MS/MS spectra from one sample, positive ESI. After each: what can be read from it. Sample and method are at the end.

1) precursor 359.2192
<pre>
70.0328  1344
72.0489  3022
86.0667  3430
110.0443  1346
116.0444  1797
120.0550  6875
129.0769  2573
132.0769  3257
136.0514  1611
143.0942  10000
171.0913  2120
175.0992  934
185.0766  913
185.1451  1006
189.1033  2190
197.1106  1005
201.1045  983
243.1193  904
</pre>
Fragments with one fitting formula: 171.0913 C11H11N2+, 120.0550 C6H6N3+. No formula scored well. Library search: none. tR 2.6 min.

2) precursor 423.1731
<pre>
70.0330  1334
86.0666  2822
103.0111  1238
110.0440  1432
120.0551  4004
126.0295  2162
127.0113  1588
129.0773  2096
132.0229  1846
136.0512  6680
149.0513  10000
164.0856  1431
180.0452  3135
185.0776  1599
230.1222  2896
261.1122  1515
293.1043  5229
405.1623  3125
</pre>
Mass differences fit H2O to 405.1623. Fragments with one fitting formula: 120.0551 C6H6N3+. No formula scored well. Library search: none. tR 2.6 min.

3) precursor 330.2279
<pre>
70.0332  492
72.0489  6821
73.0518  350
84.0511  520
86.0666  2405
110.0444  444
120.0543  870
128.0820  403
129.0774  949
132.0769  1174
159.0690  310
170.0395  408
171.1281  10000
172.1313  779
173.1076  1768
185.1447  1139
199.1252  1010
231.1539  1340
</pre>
Best ion formula, uncertain: C17H32NO5+. This scan alone may not settle the call. Much of the strong signal is not assigned to this ion. tR 2.6 min.

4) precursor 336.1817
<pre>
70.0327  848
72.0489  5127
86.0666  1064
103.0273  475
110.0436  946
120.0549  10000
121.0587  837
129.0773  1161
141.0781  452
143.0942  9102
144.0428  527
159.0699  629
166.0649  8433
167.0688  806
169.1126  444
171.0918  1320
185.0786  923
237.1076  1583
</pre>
Fragments with one fitting formula: 171.0918 C11H11N2+, 120.0549 C6H6N3+. No formula scored well. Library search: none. tR 2.6 min.

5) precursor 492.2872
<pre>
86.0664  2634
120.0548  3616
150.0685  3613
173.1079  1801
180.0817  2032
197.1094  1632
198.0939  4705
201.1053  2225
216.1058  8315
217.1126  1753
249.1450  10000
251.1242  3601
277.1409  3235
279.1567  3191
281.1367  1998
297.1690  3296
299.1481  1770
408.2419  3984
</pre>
Fragments with one fitting formula: 120.0548 C6H6N3+. No formula scored well. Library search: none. tR 2.7 min.

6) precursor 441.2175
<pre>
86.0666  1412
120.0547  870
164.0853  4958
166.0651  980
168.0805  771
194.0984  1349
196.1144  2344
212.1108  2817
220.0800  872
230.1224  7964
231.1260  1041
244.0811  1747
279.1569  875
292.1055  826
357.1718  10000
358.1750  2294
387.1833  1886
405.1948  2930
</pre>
Mass differences fit 2 H2O to 405.1948, 3 H2O to 387.1833. Fragments with one fitting formula: 120.0547 C6H6N3+. No formula scored well. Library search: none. tR 2.7 min.

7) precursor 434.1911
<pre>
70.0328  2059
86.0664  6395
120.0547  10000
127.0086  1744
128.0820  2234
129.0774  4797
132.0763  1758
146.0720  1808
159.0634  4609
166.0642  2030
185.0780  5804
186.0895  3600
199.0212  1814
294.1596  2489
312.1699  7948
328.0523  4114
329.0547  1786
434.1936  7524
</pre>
No formula scored well. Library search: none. tR 3.1 min.

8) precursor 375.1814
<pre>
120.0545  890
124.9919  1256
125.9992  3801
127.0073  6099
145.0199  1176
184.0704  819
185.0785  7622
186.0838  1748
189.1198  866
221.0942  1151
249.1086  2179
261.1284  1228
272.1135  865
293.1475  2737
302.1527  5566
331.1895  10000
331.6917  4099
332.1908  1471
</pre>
Best ion formula, uncertain: C21H27O6+. Much of the strong signal is not assigned to this ion. tR 3.2 min.

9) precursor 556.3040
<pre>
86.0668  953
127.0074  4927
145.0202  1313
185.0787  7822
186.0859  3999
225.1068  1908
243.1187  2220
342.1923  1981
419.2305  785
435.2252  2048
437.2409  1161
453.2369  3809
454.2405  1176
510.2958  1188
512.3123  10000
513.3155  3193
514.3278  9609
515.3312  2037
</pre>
Mass differences fit CO2 to 512.3123, CH2O2 to 510.2958. No formula scored well. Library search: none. tR 3.2 min.

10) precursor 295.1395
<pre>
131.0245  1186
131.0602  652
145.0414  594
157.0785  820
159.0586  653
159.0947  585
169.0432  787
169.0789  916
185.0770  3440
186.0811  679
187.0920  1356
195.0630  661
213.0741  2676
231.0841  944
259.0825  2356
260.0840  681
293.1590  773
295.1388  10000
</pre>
Fragments with one fitting formula: 131.0602 C8H7N2+. No formula scored well. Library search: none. tR 3.2 min.

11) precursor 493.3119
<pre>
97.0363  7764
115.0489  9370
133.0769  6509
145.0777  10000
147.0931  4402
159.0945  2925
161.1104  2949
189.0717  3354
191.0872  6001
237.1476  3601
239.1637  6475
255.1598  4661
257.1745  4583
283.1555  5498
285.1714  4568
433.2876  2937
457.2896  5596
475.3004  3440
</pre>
Mass differences fit H2O to 475.3004, 2 H2O to 457.2896. No formula scored well. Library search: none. tR 3.3 min.

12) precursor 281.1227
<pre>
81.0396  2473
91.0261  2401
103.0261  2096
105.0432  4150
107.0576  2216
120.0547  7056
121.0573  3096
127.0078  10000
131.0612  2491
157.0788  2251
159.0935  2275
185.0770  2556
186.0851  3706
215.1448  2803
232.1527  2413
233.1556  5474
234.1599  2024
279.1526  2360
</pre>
No formula scored well. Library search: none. tR 3.3 min.

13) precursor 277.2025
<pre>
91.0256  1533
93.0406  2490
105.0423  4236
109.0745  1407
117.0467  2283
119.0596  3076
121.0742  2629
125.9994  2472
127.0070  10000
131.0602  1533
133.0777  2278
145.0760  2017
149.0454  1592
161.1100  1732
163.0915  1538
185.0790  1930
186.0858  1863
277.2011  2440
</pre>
Fragments with one fitting formula: 145.0760 C9H9N2+, 131.0602 C8H7N2+, 119.0596 C7H7N2+. No formula scored well. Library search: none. tR 3.4 min.

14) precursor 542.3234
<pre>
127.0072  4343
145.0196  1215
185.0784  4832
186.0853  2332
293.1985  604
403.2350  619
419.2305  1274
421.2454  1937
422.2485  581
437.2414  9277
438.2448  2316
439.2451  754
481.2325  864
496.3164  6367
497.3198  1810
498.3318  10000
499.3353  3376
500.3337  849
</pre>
Mass differences fit CO2 to 498.3318, CH2O2 to 496.3164. No formula scored well. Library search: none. tR 3.4 min.

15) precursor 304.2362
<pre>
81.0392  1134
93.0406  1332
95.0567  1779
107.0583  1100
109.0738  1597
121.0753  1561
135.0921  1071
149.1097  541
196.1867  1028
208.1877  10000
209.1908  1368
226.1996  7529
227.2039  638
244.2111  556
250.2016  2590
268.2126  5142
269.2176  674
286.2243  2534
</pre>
Mass differences fit H2O to 286.2243. Fragments with one fitting formula: 121.0753 C7H9N2+. No formula scored well. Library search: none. tR 3.5 min.

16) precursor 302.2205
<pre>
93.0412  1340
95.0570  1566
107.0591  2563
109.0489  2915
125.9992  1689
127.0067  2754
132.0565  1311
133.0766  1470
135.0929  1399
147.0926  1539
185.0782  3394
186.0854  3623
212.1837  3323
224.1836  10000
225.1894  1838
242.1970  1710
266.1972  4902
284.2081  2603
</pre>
Mass differences fit H2O to 284.2081. No formula scored well. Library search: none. tR 3.5 min.

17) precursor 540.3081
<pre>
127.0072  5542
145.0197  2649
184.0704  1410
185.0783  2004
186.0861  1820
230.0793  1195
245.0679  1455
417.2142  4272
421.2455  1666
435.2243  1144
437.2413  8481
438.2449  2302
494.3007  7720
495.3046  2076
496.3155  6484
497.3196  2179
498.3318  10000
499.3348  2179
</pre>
Mass differences fit CO2 to 496.3155, CH2O2 to 494.3007. No formula scored well. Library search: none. tR 3.5 min.

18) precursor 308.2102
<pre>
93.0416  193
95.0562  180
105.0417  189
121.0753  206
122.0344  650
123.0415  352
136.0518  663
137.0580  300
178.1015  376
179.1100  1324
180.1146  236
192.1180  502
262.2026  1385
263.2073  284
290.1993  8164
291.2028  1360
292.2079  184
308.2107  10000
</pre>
Mass differences fit H2O to 290.1993. Tentative formulas, best first: C13H31N3O3P+ (score 0.09, explains 49%). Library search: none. tR 3.5 min.

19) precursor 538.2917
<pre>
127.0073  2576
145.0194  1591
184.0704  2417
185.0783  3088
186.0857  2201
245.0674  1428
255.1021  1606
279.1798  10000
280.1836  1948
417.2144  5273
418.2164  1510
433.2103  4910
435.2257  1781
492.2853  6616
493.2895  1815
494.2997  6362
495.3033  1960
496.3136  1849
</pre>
Mass differences fit CO2 to 494.2997, CH2O2 to 492.2853. No formula scored well. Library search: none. tR 3.6 min.

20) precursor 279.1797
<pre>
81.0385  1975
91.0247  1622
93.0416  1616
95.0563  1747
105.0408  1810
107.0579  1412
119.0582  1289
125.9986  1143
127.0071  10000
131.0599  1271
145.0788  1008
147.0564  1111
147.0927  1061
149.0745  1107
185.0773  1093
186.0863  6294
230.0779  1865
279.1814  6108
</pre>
Fragments with one fitting formula: 131.0599 C8H7N2+. No formula scored well. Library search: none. tR 3.6 min.

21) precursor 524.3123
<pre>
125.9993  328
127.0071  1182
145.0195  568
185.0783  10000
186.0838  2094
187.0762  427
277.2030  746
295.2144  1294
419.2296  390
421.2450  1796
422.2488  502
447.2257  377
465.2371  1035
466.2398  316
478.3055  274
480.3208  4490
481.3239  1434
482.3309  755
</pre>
Mass differences fit CO2 to 480.3208, C3H9N to 465.2371. No formula scored well. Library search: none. tR 3.6 min.

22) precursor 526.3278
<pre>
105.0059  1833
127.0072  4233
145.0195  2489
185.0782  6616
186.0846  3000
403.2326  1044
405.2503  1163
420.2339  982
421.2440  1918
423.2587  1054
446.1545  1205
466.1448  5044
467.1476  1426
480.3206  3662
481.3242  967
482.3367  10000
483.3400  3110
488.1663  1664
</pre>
Mass differences fit CO2 to 482.3367, CH2O2 to 480.3206. No formula scored well. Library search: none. tR 3.7 min.

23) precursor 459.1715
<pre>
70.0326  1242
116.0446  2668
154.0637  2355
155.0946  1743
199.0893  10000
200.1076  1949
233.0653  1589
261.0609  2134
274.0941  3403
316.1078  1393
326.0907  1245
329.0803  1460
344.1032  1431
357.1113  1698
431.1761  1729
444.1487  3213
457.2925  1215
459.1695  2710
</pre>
Mass differences fit CO to 431.1761. No formula scored well. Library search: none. tR 3.9 min.

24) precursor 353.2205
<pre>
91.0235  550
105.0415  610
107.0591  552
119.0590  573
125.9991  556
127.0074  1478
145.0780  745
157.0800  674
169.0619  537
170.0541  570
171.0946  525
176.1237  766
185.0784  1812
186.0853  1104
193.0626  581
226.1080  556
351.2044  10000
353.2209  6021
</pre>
Best ion formula, uncertain: C20H30N2NaO2+. This scan alone may not settle the call. tR 3.9 min.

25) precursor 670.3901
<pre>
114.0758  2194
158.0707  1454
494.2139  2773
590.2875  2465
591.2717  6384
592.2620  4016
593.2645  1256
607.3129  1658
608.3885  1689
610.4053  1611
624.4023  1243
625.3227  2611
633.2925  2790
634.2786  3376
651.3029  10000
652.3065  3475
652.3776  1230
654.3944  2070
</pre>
Mass differences fit H2O to 652.3776. Fragments with one fitting formula: 158.0707 C9H8N3+. No formula scored well. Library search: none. tR 3.9 min.

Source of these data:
Organism: Connopus acervatus
Instrument: impact HD
Sample: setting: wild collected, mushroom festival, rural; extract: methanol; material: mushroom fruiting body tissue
Dataset: Mount Pisgah Mushrooms 2019 Samples
MassIVE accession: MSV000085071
